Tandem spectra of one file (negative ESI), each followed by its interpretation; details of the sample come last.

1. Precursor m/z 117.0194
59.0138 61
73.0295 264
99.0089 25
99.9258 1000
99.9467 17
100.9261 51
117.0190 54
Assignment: Composition C4H5O4-; not identified further. The spectrum may be mixed. RT = 94 s CE 57.

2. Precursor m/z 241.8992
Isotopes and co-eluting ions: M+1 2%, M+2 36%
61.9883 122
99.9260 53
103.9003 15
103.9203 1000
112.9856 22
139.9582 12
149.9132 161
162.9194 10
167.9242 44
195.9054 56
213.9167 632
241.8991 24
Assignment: Likely inorganic or metal-containing ion. (p = 0.80). RT = 95 s CE 57.

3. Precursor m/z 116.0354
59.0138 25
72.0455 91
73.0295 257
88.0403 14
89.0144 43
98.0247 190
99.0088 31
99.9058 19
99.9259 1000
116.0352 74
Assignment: Composition C4H6NO3-; not identified further. Much of the strong signal is not assigned to this ion. The spectrum may be mixed. RT = 95 s CE 57.

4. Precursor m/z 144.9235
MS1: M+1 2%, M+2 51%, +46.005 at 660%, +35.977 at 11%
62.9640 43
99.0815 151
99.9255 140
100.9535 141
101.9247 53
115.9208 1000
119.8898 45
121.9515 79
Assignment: Likely inorganic or metal-containing ion. (p = 0.80). RT = 95 s CE 57.

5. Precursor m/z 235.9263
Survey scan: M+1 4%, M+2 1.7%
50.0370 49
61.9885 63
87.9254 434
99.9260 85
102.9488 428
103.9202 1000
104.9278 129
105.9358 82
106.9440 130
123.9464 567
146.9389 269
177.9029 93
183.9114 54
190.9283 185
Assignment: Likely inorganic or metal-containing ion. (p = 0.80). RT = 96 s CE 57.

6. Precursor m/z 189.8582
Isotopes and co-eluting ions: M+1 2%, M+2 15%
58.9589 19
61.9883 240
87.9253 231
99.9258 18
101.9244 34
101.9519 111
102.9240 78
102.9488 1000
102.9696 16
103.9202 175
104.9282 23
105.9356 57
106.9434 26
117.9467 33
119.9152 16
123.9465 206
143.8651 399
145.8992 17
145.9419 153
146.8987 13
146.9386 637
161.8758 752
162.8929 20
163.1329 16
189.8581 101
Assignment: Likely inorganic or metal-containing ion. (p = 0.80). RT = 96 s CE 57.

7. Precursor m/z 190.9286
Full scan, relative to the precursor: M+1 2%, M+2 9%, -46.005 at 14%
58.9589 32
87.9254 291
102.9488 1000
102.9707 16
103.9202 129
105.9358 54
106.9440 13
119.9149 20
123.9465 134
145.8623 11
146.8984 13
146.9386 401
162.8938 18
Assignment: Likely inorganic or metal-containing ion. (p = 0.80). RT = 97 s CE 57.

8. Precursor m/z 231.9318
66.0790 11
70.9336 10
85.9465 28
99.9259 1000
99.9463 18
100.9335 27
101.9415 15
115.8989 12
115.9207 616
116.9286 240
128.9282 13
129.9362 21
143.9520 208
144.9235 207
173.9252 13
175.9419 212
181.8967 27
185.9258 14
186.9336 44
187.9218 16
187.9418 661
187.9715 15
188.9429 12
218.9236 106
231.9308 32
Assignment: Likely inorganic or metal-containing ion. (p = 0.80). RT = 97 s CE 57.

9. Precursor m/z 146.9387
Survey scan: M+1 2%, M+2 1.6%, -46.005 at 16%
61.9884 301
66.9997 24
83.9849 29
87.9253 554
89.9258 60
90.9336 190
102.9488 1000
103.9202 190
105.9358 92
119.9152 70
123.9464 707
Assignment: Likely inorganic or metal-containing ion. (p = 0.80). RT = 98 s CE 57.

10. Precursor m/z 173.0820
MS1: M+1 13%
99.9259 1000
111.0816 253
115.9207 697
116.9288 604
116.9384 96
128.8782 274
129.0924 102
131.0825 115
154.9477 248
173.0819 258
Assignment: C8H13O4-; most likely C8H14O4 as [M-H]-. No structure assigned. Much of the strong signal is not assigned to this ion. RT = 98 s CE 57.

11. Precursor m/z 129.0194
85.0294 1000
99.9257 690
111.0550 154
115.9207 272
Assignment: C5H5O4-; most likely C5H6O4 as [M-H]-. No structure assigned. Much of the strong signal is not assigned to this ion. The spectrum may be mixed. RT = 98 s CE 57.

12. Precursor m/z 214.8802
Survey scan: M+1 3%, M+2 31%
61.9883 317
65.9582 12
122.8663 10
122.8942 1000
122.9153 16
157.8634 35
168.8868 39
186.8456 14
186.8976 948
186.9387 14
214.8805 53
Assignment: Likely inorganic or metal-containing ion. (p = 0.80). RT = 99 s CE 57.

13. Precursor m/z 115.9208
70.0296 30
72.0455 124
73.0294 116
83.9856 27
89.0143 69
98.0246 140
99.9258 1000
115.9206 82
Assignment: Formula: undetermined. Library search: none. RT = 99 s CE 57.

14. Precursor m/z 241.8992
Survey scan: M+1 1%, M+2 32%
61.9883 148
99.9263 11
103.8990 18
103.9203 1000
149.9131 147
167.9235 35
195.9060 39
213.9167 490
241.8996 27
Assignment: Likely inorganic or metal-containing ion. (p = 0.80). RT = 99 s CE 57.

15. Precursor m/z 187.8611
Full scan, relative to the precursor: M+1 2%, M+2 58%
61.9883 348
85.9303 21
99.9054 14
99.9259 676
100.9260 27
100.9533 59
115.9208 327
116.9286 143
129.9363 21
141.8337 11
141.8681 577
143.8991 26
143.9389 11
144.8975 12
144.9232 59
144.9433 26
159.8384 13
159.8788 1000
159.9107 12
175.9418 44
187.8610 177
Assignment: Likely inorganic or metal-containing ion. (p = 0.80). RT = 100 s CE 57.

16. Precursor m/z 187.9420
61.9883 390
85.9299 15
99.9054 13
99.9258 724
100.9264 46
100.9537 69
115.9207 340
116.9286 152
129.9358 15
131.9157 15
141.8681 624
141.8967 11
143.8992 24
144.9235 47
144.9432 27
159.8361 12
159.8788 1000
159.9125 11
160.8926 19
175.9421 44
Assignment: Likely inorganic or metal-containing ion. (p = 0.80) The spectrum may be mixed. RT = 100 s CE 57.

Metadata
Organism listed for the study: Eggerthella lenta
Mass spectrometer: Thermo Q Exactive HF hybrid Orbitrap
Sample: time point: TP3; arg group: HR; material: Bacterial culture supernatant; time: 44; strain: c
Title: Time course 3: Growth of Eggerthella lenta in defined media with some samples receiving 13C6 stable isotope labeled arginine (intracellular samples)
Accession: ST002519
